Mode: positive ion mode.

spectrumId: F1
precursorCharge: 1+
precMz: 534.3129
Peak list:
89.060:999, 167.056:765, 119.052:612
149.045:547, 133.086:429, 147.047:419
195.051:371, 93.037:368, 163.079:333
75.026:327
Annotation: By mass alone: 149.045 C5H9O5+, 133.086 C6H13O3+, 89.060 C4H9O2+. No confident formula. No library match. Observed at 4.0 min.

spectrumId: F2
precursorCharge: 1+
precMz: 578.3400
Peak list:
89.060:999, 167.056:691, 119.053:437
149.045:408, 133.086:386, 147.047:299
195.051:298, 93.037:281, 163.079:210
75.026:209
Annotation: By mass alone: 149.045 C5H9O5+, 133.086 C6H13O3+, 89.060 C4H9O2+. No confident formula. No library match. Observed at 4.0 min.

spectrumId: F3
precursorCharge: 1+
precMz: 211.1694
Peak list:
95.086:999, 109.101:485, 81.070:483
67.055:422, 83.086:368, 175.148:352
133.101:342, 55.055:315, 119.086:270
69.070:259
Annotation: Likely the lipid FA 13:1;O (C13H24O3, [M+H-H2O]+). Observed at 4.1 min.
Peak assignments: 175.148 = C13H19+ loss of 2 H2O; 133.101 = C10H13+ loss of C3H10O2; 109.101 = C8H13+; 95.086 = C7H11+; 83.086 = C6H11+; 81.070 = C6H9+; 69.070 = C5H9+; 67.055 = C5H7+; 55.055 = C4H7+

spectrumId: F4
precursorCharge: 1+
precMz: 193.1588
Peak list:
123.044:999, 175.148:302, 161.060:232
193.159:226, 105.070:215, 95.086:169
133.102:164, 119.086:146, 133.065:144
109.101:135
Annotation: The ion is C13H21O+. Observed at 4.2 min.
Peak assignments: 193.159 = C13H21O+ (precursor); 175.148 = C13H19+ loss of H2O; 133.102 = C10H13+ loss of C3H8O; 119.086 = C9H11+ loss of C4H10O; 109.101 = C8H13+ loss of C5H8O; 105.070 = C8H9+ loss of C5H12O; 95.086 = C7H11+ loss of C6H10O

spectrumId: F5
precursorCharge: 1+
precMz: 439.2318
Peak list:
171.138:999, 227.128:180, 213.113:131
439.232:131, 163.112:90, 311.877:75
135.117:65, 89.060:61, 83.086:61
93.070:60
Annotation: Ion formula probably C21H36NaO8+. Another ion of the same compound would help confirm this. Observed at 4.2 min.
Peak assignments: 439.232 = C21H36NaO8+ (precursor); 227.128 = C12H19O4+; 213.113 = C11H17O4+; 171.138 = C10H19O2+; 163.112 = C11H15O+; 135.117 = C10H15+; 93.070 = C7H9+; 89.060 = C4H9O2+; 83.086 = C6H11+

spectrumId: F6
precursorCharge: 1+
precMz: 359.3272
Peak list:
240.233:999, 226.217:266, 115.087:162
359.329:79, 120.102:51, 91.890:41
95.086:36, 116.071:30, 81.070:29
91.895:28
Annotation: Tentatively CCCCCCCCCCCC(=O)NCCC[N+](C)(C)CC(O)CO or a related isomer (C20H43N2O3, [M]+). Likely class: Fatty Acyls. Observed at 4.2 min.
Peak assignments: 359.329 = C20H43N2O3+ (precursor); 240.233 = C15H30NO+; 226.217 = C14H28NO+; 120.102 = C5H14NO2+; 115.087 = C5H11N2O+
Chance of each structure for C20H43N2O3 [M]+: 0.52 CCCCCCCCCCCC(=O)NCCC[N+](C)(C)CC(O)CO; 0.48 something else

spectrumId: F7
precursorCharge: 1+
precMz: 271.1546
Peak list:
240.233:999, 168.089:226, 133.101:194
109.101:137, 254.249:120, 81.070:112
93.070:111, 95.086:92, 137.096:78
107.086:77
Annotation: The ion is C14H23O5+. This scan alone may not settle the call. Some main peaks are unassigned, so the spectrum may be mixed. Observed at 4.3 min.

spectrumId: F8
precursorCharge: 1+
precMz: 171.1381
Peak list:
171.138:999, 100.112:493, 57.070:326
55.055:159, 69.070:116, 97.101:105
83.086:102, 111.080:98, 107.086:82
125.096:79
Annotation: C10H19O2+; most likely C10H18O2 as [M+H]+. No structure assigned. Observed at 4.4 min.
Peak assignments: 171.138 = C10H19O2+ (precursor); 125.096 = C8H13O+ loss of C2H6O; 111.080 = C7H11O+ loss of C3H8O; 107.086 = C8H11+ loss of C2H8O2; 97.101 = C7H13+ loss of C3H6O2; 83.086 = C6H11+ loss of C4H8O2; 69.070 = C5H9+; 57.070 = C4H9+; 55.055 = C4H7+

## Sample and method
Organism: Homo sapiens
Instrument: Q Exactive
Material: skin swab
Study: Pharm vs Control Skin study
MassIVE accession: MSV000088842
